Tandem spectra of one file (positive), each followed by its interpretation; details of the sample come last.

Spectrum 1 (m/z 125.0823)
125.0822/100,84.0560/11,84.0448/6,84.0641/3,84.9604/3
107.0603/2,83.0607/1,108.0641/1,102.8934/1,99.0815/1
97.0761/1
Low-mass fragments fit 97.0761 C5H9N2+, 84.0448 C4H6NO+, 83.0607 C4H7N2+. Retention 7.1 min.

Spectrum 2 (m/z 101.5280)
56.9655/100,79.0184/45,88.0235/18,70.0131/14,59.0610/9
Not annotated. Retention 6.8 min.

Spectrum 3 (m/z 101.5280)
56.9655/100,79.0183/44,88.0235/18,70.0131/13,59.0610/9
No confident match or formula. Retention 7.0 min.

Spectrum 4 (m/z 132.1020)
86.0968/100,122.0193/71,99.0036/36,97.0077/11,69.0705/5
C6H14NO2+; most likely C6H13NO2 as [M+H]+. No structure assigned. Some main peaks are unassigned, so the spectrum may be mixed. Retention 6.8 min.

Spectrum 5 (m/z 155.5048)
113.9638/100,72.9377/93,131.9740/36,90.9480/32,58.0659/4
Likely inorganic or metal-containing ion. Confidence 0.80. Retention 7.0 min.

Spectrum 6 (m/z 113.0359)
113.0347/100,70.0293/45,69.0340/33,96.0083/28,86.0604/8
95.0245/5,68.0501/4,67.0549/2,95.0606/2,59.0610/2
[M+H]+ of C4H4N2O2; best candidate, uncertain: Uracil, O=c1cc[nH]c(=O)[nH]1. Confidence 0.52. Retention 7.0 min.
Candidates for C4H4N2O2 [M+H]+, with the chance of each: Uracil, O=c1cc[nH]c(=O)[nH]1, p=0.52 | none of these, p=0.48

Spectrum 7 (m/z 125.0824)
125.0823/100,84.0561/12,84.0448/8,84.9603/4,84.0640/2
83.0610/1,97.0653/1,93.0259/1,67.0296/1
Low-mass fragments fit 97.0653 C6H9O+, 84.0448 C4H6NO+, 83.0610 C4H7N2+. Retention 6.9 min.

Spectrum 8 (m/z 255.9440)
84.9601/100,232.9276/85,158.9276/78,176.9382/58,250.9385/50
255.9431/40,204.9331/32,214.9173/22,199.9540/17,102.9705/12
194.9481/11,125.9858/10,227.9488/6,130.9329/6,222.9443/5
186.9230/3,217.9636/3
Likely inorganic or metal-containing ion. Confidence 0.80. Retention 7.0 min.

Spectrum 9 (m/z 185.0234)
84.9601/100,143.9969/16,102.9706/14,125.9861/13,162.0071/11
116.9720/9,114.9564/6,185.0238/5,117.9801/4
Reads as calcium adduct ion (CaC5H9N2O3+). Confidence 0.93. Retention 6.9 min.

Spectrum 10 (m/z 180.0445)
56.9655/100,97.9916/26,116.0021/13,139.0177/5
Reads as calcium adduct ion (CaC6H10N3O+). Confidence 0.90. Retention 6.8 min.

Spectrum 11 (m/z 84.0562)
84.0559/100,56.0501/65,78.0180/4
Best ion formula, uncertain: C3H6N3+. A better scan would help confirm this. Retention 7.0 min.

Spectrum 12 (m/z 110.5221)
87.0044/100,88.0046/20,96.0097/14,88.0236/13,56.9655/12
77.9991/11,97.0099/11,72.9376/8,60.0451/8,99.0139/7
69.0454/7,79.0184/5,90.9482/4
Unknown. Retention 6.8 min.

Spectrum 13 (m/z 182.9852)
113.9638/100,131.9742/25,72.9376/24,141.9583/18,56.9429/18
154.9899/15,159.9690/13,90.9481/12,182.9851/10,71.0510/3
Likely inorganic or metal-containing ion. Confidence 0.80. Retention 6.7 min.

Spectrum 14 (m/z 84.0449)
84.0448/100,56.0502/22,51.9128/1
C4H6NO+; most likely C4H5NO as [M+H]+. No structure assigned. A better scan would help confirm this. Confidence 0.79. Retention 7.0 min.

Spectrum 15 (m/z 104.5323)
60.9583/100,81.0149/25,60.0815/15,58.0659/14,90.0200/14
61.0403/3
Unassigned. Retention 6.9 min.

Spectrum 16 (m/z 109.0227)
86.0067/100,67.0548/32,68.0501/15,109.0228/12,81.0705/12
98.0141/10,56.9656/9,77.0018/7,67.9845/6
No annotation. Retention 6.8 min.

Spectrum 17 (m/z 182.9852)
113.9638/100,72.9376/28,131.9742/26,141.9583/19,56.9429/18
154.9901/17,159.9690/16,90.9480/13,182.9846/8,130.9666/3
Likely inorganic or metal-containing ion. Confidence 0.80. Retention 6.9 min.

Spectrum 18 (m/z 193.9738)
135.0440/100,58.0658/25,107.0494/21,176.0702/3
No annotation. Retention 7.0 min.

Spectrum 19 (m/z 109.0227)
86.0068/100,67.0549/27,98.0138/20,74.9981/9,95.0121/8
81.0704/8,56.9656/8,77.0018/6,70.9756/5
No confident match or formula. Retention 6.9 min.

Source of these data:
Mass spectrometer: Q Exactive Plus
Setting: city: Binger
Extract: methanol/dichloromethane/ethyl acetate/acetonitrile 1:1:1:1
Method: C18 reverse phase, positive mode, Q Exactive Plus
State: OK
Material: backyard soil
Data set: Universtiy of Oklahoma USA soils 2019
Tags: soil, citizen science
